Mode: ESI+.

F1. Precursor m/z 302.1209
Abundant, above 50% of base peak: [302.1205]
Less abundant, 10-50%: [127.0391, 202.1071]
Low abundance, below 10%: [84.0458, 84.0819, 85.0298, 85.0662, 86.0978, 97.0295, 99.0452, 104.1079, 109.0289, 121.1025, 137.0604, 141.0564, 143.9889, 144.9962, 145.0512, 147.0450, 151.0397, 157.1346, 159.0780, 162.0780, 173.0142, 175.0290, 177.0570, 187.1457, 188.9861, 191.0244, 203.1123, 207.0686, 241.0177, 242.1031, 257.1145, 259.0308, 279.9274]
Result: By mass alone: 145.0512 C7H5N4+, 109.0289 C6H5O2+. Formula: undetermined. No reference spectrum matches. Retention 0.6 min.

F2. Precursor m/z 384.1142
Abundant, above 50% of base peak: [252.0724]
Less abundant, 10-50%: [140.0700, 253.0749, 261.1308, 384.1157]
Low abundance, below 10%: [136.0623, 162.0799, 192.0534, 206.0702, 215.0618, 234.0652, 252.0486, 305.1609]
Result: [M+H]+ of C14H17N5O8, probably S-N6-succinyladenosine, O=C(O)CC(Nc1ncnc2c1ncn2C1OC(CO)C(O)C1O)C(=O)O. Retention 0.7 min.
Fragment ions: 140.0700: C7H10NO2+ | 252.0724: C9H10N5O4+ (*n1cnc2c(NC(CC(=O)O)C(=O)O)ncnc21) | 384.1157: precursor
Chance of each structure for C14H17N5O8 [M+H]+: 81% S-N6-succinyladenosine, O=C(O)CC(Nc1ncnc2c1ncn2C1OC(CO)C(O)C1O)C(=O)O | 5% Nc1nc2c(c(=O)[nH]1)n(CC=CC(=O)O)c(=O)n2C1OC(CO)C(O)C1O | 4% O=C(O)CN(CC(=O)O)c1ncnc2c1ncn2C1OC(CO)C(O)C1O | 10% other

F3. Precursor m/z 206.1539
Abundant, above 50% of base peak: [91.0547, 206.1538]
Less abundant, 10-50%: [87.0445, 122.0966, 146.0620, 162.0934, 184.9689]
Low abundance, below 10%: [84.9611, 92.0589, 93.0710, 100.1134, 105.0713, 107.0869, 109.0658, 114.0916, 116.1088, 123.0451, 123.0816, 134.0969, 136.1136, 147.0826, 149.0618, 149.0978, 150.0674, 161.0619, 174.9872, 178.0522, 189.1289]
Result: Ion formula probably C13H20NO+. Another ion of the same compound would help confirm this. Retention 0.8 min.
Fragment ions: 91.0547: C7H7+ (loss of C6H13NO) | 114.0916: C6H12NO+ (loss of C7H8) | 122.0966: C8H12N+ (loss of C5H8O) | 206.1538: precursor

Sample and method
Listed for the study as a whole: Homo sapiens, environmental samples
Instrument: Orbitrap (Q-Exactive)
Preparation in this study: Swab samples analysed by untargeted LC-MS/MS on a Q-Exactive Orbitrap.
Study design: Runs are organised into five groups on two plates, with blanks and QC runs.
Sample: material: swab
Repository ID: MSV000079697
